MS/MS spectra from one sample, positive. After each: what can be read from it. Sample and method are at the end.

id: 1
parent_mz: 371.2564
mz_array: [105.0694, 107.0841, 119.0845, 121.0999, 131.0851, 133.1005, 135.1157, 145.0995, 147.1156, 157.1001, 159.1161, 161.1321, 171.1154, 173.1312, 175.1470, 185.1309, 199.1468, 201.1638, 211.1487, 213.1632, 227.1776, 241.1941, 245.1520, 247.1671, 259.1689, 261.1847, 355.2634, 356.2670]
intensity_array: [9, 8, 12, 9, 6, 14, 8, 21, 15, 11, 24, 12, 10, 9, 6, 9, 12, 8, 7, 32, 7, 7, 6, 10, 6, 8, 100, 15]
ann: ["C8H9+", "C8H11+", "C9H11+", "C9H13+", "C10H11+", "C10H13+", "C10H15+", "C11H13+", "C11H15+", "C12H13+", "C12H15+", "C12H17+", "C13H15+", "C13H17+ (C11H18O3 lost)", "C13H19+ (C11H16O3 lost)", "C14H17+ (C10H18O3 lost)", "C15H19+ (C9H16O3 lost)", null, null, "C16H21+ (C8H14O3 lost)", "C17H23+ (C7H12O3 lost)", "C18H25+ (C6H10O3 lost)", "C16H21O2+ (C8H14O lost)", "C16H23O2+ (C8H12O lost)", "C17H23O2+ (C7H12O lost)", "C17H25O2+ (C7H10O lost)", null, null]
Assignment: The ion is C24H35O3+. Confidence 1.00. RT = 304 s

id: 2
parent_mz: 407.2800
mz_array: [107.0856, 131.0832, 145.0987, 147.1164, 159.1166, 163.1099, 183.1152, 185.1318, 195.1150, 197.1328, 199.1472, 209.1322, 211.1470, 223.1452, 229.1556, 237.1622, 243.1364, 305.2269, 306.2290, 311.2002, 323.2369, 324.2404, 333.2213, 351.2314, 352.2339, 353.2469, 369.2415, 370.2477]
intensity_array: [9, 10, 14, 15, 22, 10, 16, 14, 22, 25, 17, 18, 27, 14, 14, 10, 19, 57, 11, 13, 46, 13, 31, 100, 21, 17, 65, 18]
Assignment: The ion is C24H39O5+. RT = 308 s

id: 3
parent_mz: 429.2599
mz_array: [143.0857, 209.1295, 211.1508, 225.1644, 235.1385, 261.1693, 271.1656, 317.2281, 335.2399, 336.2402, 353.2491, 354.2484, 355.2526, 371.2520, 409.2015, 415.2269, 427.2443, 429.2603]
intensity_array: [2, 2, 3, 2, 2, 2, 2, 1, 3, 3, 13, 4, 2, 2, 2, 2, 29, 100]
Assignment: The ion is C24H38NaO5+. Another ion of the same compound would help confirm this. RT = 323 s

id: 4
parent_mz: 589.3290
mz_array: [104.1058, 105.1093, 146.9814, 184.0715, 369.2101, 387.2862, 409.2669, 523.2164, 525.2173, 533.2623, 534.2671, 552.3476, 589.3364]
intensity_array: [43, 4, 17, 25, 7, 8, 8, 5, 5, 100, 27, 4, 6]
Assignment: Mass differences fit C4H8 to 533.2623. By mass alone: 104.1058 C5H14NO+. RT = 428 s

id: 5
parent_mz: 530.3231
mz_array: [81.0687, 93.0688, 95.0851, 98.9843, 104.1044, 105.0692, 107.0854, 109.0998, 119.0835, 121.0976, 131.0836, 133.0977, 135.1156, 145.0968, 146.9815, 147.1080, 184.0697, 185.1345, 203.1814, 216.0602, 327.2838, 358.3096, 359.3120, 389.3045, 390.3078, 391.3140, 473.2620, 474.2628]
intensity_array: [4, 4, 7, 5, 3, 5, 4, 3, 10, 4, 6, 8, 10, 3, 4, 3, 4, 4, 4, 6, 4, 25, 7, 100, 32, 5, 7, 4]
ann: ["C6H9+", null, "C7H11+", "H4O4P+", null, "C8H9+", "C8H11+", null, null, null, "C10H11+", null, "C10H15+", null, null, null, null, null, null, null, null, "C24H40NO+ (C3H9O6P lost)", null, "C25H41O3+ (C2H8NO4P lost)", null, null, "C24H42O7P+ (C3H7N lost)", null]
Assignment: Probably LPE 22:4, C27H48NO7P, as [M+H]+. Confidence 0.82. RT = 434 s

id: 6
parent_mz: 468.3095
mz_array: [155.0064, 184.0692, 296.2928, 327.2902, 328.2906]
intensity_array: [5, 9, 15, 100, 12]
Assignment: The ion is C22H47NO7P+. A better scan would help confirm this. RT = 436 s

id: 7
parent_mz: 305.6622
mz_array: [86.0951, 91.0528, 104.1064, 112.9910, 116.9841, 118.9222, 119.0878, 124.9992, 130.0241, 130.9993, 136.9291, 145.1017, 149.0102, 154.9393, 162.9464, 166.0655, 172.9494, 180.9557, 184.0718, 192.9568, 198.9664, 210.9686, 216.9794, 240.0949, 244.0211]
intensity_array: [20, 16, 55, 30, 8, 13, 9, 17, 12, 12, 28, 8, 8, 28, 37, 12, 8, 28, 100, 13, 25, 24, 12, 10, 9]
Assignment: By mass alone: 104.1064 C5H14NO+, 91.0528 C7H7+, 86.0951 C5H12N+. RT = 437 s

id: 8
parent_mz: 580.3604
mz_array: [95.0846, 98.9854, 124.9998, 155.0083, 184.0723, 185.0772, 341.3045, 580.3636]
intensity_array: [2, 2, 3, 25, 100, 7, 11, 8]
ann: [null, null, null, "C3H8O5P+", "C5H15NO4P+", null, "C21H41O3+", "C28H55NO9P+ (precursor)"]
Assignment: C28H55NO9P+; most likely C28H54NO9P as [M+H]+. No structure assigned. Confidence 0.85. RT = 441 s

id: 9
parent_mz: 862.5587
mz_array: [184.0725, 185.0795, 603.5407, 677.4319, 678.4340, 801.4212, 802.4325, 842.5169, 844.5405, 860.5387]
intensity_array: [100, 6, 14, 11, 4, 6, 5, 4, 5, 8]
ann: ["C5H15NO4P+", "C9H13O4+", null, "C35H66O10P+ (C13H15N lost)", null, null, null, null, "C48H79NO9P+ (H2O lost)", null]
Assignment: C48H81NO10P+; most likely C48H80NO10P as [M+H]+. No structure assigned. Confidence 0.81. RT = 485 s

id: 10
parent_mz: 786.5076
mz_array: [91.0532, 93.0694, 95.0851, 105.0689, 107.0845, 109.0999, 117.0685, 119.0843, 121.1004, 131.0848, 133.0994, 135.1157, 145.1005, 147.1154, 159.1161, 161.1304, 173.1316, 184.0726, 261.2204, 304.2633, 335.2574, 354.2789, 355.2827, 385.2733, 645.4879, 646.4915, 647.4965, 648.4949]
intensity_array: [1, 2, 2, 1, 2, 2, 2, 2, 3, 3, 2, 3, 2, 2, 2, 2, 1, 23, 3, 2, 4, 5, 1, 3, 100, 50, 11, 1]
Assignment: The ion is C45H73NO8P+. RT = 591 s

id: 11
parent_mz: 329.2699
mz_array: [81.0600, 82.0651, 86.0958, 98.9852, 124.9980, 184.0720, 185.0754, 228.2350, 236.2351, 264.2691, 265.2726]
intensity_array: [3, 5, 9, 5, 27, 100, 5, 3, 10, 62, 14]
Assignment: By mass alone: 86.0958 C5H12N+, 82.0651 C5H8N+. RT = 591 s

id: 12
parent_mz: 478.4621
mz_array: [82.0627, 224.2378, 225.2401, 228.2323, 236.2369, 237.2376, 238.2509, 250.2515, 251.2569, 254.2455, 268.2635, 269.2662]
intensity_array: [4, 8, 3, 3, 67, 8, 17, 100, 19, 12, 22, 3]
ann: [null, null, null, null, "C16H30N+", null, "C16H32N+", "C17H32N+", null, "C16H32NO+", null, null]
Assignment: A weak lead: Cer 31:1;O2, C31H61NO3, [M+H-H2O]+. Confidence 0.66. RT = 625 s

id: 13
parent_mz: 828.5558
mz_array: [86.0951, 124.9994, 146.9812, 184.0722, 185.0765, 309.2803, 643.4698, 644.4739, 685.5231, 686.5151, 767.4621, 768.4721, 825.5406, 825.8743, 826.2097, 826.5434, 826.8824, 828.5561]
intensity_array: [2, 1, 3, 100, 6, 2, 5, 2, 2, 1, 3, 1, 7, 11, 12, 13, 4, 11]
ann: [null, null, null, "C5H15NO4P+", null, null, "C43H63O4+ (C5H16NO4P lost)", null, null, null, null, null, null, null, null, null, null, "C48H79NO8P+ (precursor)"]
Assignment: Probably PC 40:9, C48H78NO8P, as [M+H]+. A better scan would help confirm this. Confidence 0.89. RT = 633 s

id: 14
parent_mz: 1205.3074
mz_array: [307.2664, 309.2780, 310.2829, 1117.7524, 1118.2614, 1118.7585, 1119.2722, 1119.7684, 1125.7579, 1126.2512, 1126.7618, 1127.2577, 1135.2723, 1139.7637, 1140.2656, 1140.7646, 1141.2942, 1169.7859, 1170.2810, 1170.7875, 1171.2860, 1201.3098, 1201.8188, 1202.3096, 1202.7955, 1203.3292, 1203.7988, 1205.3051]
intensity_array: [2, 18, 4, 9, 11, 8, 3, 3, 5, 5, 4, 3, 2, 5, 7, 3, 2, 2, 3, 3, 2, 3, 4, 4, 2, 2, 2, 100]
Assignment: Mass differences fit C6H6 to 1127.2577. RT = 675 s

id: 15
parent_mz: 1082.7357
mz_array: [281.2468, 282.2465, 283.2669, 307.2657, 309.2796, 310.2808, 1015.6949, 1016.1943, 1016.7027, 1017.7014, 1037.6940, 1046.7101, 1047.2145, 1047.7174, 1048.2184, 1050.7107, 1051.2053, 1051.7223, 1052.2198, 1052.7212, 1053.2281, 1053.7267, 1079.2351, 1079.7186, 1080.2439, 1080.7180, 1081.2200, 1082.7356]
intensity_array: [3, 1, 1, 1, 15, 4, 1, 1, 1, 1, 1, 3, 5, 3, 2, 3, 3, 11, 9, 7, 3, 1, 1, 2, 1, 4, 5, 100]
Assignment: Mass differences fit CH2O to 1052.7212, 2 H2O to 1046.7101. RT = 730 s

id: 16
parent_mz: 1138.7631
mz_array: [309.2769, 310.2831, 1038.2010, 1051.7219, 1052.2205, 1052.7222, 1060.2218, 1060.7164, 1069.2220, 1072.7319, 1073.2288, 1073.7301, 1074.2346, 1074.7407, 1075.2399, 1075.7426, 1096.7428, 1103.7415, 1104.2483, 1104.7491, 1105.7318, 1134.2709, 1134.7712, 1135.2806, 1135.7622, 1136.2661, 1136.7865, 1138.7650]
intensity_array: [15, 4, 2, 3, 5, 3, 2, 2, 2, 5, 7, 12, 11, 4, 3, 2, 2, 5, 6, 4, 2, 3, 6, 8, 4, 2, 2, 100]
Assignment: Mass differences fit C2H2O to 1096.7428, CH2O2 + H2O to 1074.7407. RT = 737 s

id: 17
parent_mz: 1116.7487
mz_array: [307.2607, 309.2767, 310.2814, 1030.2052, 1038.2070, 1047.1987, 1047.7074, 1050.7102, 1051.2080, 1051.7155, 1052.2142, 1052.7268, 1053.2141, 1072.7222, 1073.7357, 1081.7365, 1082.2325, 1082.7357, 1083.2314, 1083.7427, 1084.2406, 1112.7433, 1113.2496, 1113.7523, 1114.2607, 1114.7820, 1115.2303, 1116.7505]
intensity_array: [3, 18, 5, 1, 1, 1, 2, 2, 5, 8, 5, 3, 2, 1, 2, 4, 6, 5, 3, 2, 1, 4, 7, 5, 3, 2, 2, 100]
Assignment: Mass differences fit HNCO to 1073.7357, CH2O2 + H2O to 1052.7268. RT = 740 s

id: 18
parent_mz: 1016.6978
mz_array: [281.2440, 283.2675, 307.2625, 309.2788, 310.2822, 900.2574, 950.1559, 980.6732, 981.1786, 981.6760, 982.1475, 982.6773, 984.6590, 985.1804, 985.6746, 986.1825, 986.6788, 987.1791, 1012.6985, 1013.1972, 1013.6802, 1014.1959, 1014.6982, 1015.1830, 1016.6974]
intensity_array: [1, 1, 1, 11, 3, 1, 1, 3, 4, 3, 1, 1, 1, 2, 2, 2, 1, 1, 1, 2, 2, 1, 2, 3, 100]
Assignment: Mass differences fit CH2O to 986.6788, 2 H2O to 980.6732. RT = 766 s

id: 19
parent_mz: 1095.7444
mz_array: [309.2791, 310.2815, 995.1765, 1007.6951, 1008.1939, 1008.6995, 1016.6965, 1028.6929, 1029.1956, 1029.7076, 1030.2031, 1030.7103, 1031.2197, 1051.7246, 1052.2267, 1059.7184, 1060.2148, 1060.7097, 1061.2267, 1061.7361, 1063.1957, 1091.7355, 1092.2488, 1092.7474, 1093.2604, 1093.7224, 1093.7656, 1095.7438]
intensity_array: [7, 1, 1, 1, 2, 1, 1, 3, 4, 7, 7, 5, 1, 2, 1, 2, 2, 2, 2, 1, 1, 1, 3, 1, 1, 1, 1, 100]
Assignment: Mass differences fit 2 H2O to 1059.7184. RT = 774 s

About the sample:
Source given for the study: food metagenome
Instrument: maXis
Study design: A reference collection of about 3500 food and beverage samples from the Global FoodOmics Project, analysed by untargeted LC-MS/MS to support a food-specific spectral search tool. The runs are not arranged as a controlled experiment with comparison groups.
Extract: ethanol
Method: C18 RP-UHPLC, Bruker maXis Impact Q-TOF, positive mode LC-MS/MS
Material: food and beverage
Title: Global Foodomics dataset 3500
Accession: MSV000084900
